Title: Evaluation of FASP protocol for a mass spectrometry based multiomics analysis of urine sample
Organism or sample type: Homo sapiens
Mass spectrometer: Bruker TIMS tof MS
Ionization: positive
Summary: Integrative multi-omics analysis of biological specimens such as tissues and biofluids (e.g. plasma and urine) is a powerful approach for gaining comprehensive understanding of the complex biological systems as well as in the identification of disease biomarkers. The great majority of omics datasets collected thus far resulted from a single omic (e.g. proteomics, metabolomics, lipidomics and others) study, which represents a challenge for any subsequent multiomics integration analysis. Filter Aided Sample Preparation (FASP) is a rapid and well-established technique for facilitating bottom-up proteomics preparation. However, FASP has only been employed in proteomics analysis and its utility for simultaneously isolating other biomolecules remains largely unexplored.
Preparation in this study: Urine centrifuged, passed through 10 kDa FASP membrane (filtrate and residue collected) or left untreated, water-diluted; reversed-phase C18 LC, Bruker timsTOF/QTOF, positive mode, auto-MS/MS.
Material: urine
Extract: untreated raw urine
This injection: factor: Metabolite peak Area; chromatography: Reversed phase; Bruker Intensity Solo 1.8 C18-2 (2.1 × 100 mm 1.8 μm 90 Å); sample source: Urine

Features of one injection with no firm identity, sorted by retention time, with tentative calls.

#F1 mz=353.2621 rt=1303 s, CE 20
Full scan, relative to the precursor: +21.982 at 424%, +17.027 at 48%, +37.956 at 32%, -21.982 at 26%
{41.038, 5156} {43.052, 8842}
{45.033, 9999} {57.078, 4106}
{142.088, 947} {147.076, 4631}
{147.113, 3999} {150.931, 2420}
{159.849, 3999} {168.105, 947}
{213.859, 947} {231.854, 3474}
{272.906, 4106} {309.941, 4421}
Tentative composition C21H37O4+. Another ion of the same compound would help confirm this. Some main peaks are unassigned, so the spectrum may be mixed.

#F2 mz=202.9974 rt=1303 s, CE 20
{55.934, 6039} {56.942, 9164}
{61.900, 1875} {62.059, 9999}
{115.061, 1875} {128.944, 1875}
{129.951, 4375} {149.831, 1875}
Reads as inorganic or metal-containing ion.

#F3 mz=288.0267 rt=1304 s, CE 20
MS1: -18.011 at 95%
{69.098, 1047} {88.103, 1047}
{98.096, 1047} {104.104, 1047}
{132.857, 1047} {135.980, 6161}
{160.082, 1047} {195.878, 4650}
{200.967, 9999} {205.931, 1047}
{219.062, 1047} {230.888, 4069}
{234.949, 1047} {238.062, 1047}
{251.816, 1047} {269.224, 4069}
Reads as inorganic or metal-containing ion.
